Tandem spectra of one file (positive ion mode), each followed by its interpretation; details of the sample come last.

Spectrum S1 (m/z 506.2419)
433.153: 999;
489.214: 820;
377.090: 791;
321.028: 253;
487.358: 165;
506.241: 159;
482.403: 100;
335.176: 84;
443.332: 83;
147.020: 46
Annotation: Ion C23H42NO7P2+, likely [M+NH4]+ of C23H38O7P2; structure open. Estimated probability 0.81. Retention time: 2.2 min.
Annotated peaks: 147.020 = C5H8O3P+; 321.028 = C11H15O7P2+; 377.090 = C15H23O7P2+; 433.153 = C19H31O7P2+ (C4H11N lost); 489.214 = C23H39O7P2+ (NH3 lost); 506.241 = C23H42NO7P2+ precursor
Chance of each structure for C23H38O7P2 [M+NH4]+: 0.18 CC(C)(C)c1cc(C(C)(C)C)c(OP2OCC3(CO2)COP(=O)(O)OC3)c(C(C)(C)C)c1 (in silico); 0.82 something else

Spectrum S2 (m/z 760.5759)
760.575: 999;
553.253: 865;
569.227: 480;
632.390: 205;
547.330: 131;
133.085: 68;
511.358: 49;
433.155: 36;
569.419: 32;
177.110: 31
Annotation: Best ion formula, uncertain: C38H82NO13+. This spectrum alone may not be enough to confirm it. Much of the strong signal is not assigned to this ion. Retention time: 2.2 min.

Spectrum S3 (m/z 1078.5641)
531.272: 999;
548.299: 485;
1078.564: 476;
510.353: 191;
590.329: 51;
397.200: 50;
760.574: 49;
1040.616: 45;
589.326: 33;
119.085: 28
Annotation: Best ion formula, uncertain: C66H80NO12+. Another ion of the same compound would help confirm this. Much of the strong signal is not assigned to this ion. Retention time: 2.2 min.

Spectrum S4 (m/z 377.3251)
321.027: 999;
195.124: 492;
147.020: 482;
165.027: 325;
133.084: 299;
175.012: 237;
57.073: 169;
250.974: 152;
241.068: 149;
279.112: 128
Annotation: Ion C21H45O5+, likely [M+H]+ of C21H44O5; structure open. Retention time: 2.2 min.

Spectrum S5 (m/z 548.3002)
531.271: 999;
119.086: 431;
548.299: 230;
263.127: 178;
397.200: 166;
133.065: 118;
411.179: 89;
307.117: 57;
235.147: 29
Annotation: Ion C33H42NO6+, likely [M+NH4]+ of C33H38O6; structure open. Estimated probability 0.90. Retention time: 2.2 min.
Annotated peaks: 119.086 = C9H11+; 133.065 = C9H9O+; 263.127 = C15H19O4+; 307.117 = C16H19O6+; 397.200 = C24H29O5+; 411.179 = C24H27O6+; 531.271 = C33H39O6+ (NH3 lost); 548.299 = C33H42NO6+ precursor

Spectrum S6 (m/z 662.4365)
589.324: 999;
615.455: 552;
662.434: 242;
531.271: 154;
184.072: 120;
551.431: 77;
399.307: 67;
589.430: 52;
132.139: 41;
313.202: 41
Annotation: Best ion formula, uncertain: C34H65NO9P+. Much of the strong signal is not assigned to this ion. Retention time: 2.3 min.

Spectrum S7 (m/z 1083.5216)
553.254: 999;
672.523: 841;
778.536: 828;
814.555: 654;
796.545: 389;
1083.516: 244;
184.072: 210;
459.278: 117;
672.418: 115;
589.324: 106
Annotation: Best ion formula, uncertain: C66H76NaO12+. Another ion of the same compound would help confirm this. Retention time: 2.3 min.

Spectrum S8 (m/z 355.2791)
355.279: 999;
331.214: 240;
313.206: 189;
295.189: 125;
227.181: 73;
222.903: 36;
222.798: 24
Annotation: Ion formula C19H40NaO4+; adduct and structure open. Another ion of the same compound would help confirm this. Retention time: 2.3 min.

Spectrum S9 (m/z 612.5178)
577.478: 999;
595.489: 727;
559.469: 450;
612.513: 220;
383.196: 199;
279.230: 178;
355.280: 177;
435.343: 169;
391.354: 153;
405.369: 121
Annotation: Ion C36H70NO6+, likely [M+NH4]+ of C36H66O6; structure open. Estimated probability 0.84. Retention time: 2.3 min.
Annotated peaks: 279.230 = C18H31O2+; 391.354 = C26H47O2+; 405.369 = C27H49O2+; 559.469 = C36H63O4+ (2 H2O + NH3 lost); 577.478 = C36H65O5+ (H2O + NH3 lost); 595.489 = C36H67O6+ (NH3 lost); 612.513 = C36H70NO6+ precursor

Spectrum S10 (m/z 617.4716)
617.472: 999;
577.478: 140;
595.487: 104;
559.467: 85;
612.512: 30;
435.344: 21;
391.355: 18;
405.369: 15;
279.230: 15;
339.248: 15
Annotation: Best ion formula, uncertain: C36H66NaO6+. Estimated probability 0.69. Retention time: 2.3 min.
Annotated peaks: 339.248 = C18H36NaO4+; 617.472 = C36H66NaO6+ precursor

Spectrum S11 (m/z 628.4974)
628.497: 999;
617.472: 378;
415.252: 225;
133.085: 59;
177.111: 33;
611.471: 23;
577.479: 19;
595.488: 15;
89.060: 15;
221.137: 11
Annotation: Ion C32H70NO10+, likely [M+NH4]+ of C32H66O10; structure open. Retention time: 2.3 min.

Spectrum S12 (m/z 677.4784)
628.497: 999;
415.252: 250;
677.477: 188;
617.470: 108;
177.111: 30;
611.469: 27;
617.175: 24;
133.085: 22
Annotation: Best ion formula, uncertain: C34H70NaO11+. Another ion of the same compound would help confirm this. Much of the strong signal is not assigned to this ion. Retention time: 2.3 min.

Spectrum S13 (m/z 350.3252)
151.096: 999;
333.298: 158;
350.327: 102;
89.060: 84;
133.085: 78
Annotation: [M+NH4]+ of C19H40O4; a weak lead is 2-[2-(2-tridecoxyethoxy)ethoxy]ethanol, CCCCCCCCCCCCCOCCOCCOCCO or something close to it. Class: Organooxygen compounds. Estimated probability 0.51. Retention time: 2.3 min.
Annotated peaks: 151.096 = C6H15O4+; 333.298 = C19H41O4+ (NH3 lost); 350.327 = C19H44NO4+ precursor
Chance of each structure for C19H40O4 [M+NH4]+: 0.51 2-[2-(2-tridecoxyethoxy)ethoxy]ethanol, CCCCCCCCCCCCCOCCOCCOCCO; 0.49 something else

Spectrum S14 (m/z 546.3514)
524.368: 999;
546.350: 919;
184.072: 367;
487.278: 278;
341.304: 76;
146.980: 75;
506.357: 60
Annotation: Ion formula C26H54NNaO7P+; adduct and structure open. Retention time: 2.3 min.

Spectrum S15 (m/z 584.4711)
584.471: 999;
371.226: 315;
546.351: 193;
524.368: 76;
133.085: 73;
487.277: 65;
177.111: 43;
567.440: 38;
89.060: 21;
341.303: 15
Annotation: [M+NH4]+ of C30H62O9; a weak lead is CCCCCCCCCCCCCCOCCOCCOCCOCCOCCOCCOCCOCCO or something close to it. Class: Organooxygen compounds. Estimated probability 0.51. Retention time: 2.3 min.
Annotated peaks: 89.060 = C4H9O2+; 133.085 = C6H13O3+; 177.111 = C8H17O4+; 371.226 = C16H35O9+; 584.471 = C30H66NO9+ precursor
Chance of each structure for C30H62O9 [M+NH4]+: 0.42 CCCCCCCCCCCCCCOCCOCCOCCOCCOCCOCCOCCOCCO; 0.05 CCCCCCCCCCCCC(C)OCCOCCOCCOCCOCCOCCOCCOCCO (in silico); 0.53 something else

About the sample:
Source: Homo sapiens
Run details: material: plasma
Title: Metabolomics Workbench ST000668 - GNPS - Diet manipulation on the lipidome
Tags: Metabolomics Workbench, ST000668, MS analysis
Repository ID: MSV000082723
